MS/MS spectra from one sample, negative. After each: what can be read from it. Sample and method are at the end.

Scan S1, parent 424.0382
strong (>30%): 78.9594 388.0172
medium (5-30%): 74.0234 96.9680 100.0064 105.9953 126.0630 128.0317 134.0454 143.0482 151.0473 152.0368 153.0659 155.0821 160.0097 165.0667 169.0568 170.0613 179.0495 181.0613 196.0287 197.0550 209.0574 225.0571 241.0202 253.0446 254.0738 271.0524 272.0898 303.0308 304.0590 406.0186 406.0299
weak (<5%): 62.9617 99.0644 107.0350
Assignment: Mass differences fit 2 H2O to 388.0172. Fragments with one fitting formula: 74.0234 C2H4NO2-. Formula candidates: C17H15ClN3O6S- (95% of fragment height). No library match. Elutes at 446 s.

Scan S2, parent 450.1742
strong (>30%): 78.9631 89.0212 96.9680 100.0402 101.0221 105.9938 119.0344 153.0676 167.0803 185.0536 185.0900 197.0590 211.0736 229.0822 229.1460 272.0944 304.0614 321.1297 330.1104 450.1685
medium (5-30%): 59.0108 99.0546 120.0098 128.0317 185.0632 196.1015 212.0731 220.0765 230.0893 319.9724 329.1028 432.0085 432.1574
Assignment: Likely formula C17H29N3O11 ([M-H]-, ion C17H28N3O11-). This scan alone may not settle the call. Estimated probability 0.91. Elutes at 447 s.
Peak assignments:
450.1685: C17H28N3O11- precursor
330.1104: C16H16N3O5-
321.1297: C12H21N2O8-
304.0614: C6H14N3O11-
272.0944: C15H14NO4-
230.0893: C6H16NO8-
229.1460: C12H21O4-
229.0822: C9H13N2O5-
220.0765: C15H10NO-
212.0731: C13H10NO2-
211.0736: C9H11N2O4-
153.0676: C7H9N2O2-
119.0344: C4H7O4-
100.0402: C4H6NO2-
Ranked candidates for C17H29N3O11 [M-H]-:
CC(=O)NC1C(OC(C)C(N)C(=O)NC(CCC(=O)O)C(=O)O)OC(CO)C(O)C1O (in silico): 11%
other: 89%

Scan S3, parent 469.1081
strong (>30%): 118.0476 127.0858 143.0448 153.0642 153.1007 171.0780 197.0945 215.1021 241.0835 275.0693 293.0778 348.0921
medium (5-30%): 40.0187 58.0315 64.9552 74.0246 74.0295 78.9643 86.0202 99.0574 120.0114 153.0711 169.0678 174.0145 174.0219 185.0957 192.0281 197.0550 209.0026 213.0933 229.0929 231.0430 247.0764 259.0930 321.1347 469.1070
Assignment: Mass differences fit C6H8O6 to 293.0778. Fragments with one fitting formula: 143.0448 C5H7N2O3-, 99.0574 C4H7N2O-, 74.0246 C2H4NO2-, 40.0187 C2H2N-. Commonly read as 74.0246 (glycinate), though other structures fit. No formula scored well. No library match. Elutes at 447 s.

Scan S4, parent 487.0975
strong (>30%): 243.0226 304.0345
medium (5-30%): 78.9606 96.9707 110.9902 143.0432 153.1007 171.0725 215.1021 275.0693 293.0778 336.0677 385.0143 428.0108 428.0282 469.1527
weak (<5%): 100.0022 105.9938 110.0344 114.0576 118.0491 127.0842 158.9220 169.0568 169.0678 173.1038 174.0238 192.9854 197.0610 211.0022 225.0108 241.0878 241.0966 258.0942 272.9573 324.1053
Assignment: Best ion formula, uncertain: C14H25N4O11P2-. This scan alone may not settle the call. Elutes at 447 s.

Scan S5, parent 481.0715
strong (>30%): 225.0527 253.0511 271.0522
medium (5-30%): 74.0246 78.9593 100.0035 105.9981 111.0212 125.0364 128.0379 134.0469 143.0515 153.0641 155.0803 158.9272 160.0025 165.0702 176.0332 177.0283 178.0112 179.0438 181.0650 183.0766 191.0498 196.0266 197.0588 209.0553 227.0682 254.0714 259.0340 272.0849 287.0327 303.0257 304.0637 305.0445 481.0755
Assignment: Fragments with one fitting formula: 100.0035 C3H2NO3-, 74.0246 C2H4NO2-. No formula scored well. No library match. Elutes at 448 s.

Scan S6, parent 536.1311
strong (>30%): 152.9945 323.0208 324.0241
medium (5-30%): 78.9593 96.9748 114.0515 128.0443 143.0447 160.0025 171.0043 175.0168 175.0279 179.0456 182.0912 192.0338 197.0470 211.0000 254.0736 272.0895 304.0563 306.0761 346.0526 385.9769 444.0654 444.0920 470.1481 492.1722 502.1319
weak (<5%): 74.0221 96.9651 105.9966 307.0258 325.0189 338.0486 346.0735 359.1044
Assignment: Best ion formula, uncertain: C17H29NO16P-. The selected precursor is its M+2 isotope peak. Estimated probability 0.51. Elutes at 448 s.

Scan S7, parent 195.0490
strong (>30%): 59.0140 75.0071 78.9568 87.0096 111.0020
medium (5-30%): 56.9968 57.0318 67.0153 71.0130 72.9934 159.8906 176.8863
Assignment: Fragments with one fitting formula: 71.0130 C3H3O2-, 59.0140 C2H3O2-, 56.9968 C2HO2-. No formula scored well. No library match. Elutes at 449 s.

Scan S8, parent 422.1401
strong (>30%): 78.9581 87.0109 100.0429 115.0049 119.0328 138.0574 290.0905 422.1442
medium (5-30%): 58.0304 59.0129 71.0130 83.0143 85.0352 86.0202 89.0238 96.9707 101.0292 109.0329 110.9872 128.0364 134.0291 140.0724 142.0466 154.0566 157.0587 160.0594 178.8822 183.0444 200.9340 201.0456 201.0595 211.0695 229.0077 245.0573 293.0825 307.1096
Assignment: Fragments with one fitting formula: 140.0724 C7H10NO2-, 89.0238 C3H5O3-, 83.0143 C4H3O2-, 71.0130 C3H3O2-, 59.0129 C2H3O2-, 58.0304 C2H4NO-. Commonly read as 89.0238 (lactate), though other structures fit. No formula scored well. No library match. Elutes at 449 s.

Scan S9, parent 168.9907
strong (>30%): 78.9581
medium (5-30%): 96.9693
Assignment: [M-H]- of C3H7O6P; best candidate, uncertain: Glyceraldehyde 3-phosphate, O=CC(O)COP(=O)(O)O. Estimated probability 0.51. Elutes at 450 s.
Peak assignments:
96.9693: H2O4P- loss of C3H4O2
78.9581: O3P- loss of C3H6O3
Ranked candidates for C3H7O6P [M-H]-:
Glyceraldehyde 3-phosphate, O=CC(O)COP(=O)(O)O: 51%
2-phosphonooxypropanoic acid, CC(OP(=O)(O)O)C(=O)O: 5%
Glyceraldehyde 2-Phosphate, O=CC(CO)OP(=O)(O)O: 3%
other: 41%

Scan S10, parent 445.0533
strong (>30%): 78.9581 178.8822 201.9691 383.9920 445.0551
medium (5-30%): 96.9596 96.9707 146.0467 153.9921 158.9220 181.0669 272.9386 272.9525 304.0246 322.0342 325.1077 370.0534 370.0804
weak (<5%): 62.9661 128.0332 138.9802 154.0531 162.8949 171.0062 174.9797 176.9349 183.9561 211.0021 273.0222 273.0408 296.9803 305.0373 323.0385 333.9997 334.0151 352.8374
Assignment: [M-H]- of C11H20N4O11P2; a weak lead is Cdp-ethanolamine, NCCOP(=O)(O)OP(=O)(O)OCC1OC(n2ccc(N)nc2=O)C(O)C1O or something close to it. This scan alone may not settle the call. Estimated probability 0.69. Elutes at 450 s.
Peak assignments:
445.0551: C11H19N4O11P2- precursor
383.9920: C10H12NO11P2- loss of CH7N3
201.9691: C2H6NO6P2-
153.9921: C2H5NO5P-
146.0467: C5H8NO4-
96.9707: H2O4P-
78.9581: O3P-
Ranked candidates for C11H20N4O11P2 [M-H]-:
Cdp-ethanolamine, NCCOP(=O)(O)OP(=O)(O)OCC1OC(n2ccc(N)nc2=O)C(O)C1O: 35%
NCCOP(=O)(OCC1OC(n2ccc(N)nc2=O)C(O)C1O)OP(=O)(O)O: 5%
CC(N)OP(=O)(OCC1OC(n2ccc(N)nc2=O)C(O)C1O)OP(=O)(O)O: 4%
other: 56%

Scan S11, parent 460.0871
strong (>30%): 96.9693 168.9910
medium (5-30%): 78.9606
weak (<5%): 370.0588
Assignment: Best ion formula, uncertain: C14H23NO14P-. Estimated probability 0.52. Elutes at 450 s.
Peak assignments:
168.9910: C3H6O6P-
96.9693: H2O4P-

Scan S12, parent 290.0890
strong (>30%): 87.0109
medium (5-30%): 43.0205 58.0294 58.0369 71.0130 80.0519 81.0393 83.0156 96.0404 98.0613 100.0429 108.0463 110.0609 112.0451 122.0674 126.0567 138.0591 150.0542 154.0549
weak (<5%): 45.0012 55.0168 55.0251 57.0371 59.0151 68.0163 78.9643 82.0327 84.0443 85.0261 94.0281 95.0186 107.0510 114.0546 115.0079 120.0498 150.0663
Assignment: Likely formula C11H17NO8 ([M-H]-, ion C11H16NO8-). This scan alone may not settle the call. Estimated probability 0.84. Elutes at 450 s.
Peak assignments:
126.0567: C6H8NO2-
114.0546: C5H8NO2-
110.0609: C6H8NO-
108.0463: C6H6NO-
98.0613: C5H8NO-
80.0519: C5H6N-
71.0130: C3H3O2-
59.0151: C2H3O2-
58.0294: C2H4NO-
Ranked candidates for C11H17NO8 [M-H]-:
5-N-Acetyl-2-deoxy-2,3-didehydro-neuraminic acid, CC(=O)NC1C(O)C=C(C(=O)O)OC1C(O)C(O)CO: 30%
N-acetyl-2,7-anhydro-alpha-neuraminic acid, CC(=O)NC1C(O)CC2(C(=O)O)OC(C(O)CO)C1O2: 9%
C=C(OC1C(O)C(CO)OC(O)C1NC(C)=O)C(=O)O: 8%
CC(=O)NC1C=C(C(=O)O)OC(C(O)C(O)CO)C1O: 6%
other: 47%

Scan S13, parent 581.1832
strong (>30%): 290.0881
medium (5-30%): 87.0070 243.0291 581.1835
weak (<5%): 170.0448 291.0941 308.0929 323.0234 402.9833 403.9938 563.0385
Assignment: Best ion formula, uncertain: C22H33N2O16-. Estimated probability 0.66. Elutes at 451 s.
Peak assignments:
581.1835: C22H33N2O16- precursor
290.0881: C11H16NO8-
243.0291: C13H7O5-

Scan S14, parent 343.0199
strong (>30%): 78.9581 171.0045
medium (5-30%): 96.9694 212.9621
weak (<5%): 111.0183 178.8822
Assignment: The ion at 171.0045 would be the monomer if this is a proton-bound dimer. Formula candidates: C8H12N2O11P- (90% of fragment height). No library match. Elutes at 452 s.

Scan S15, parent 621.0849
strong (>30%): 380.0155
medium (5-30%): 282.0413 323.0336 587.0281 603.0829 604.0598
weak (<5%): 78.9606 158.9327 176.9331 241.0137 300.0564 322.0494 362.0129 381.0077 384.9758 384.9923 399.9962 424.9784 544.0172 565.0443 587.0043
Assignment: Best ion formula, uncertain: C17H27N4O17P2-. Estimated probability 0.66. Elutes at 452 s.
Peak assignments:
604.0598: C17H24N3O17P2- loss of NH3

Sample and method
Sample origin: Homo sapiens
Mass spectrometer: ABI Sciex 6600 TripleTOF
This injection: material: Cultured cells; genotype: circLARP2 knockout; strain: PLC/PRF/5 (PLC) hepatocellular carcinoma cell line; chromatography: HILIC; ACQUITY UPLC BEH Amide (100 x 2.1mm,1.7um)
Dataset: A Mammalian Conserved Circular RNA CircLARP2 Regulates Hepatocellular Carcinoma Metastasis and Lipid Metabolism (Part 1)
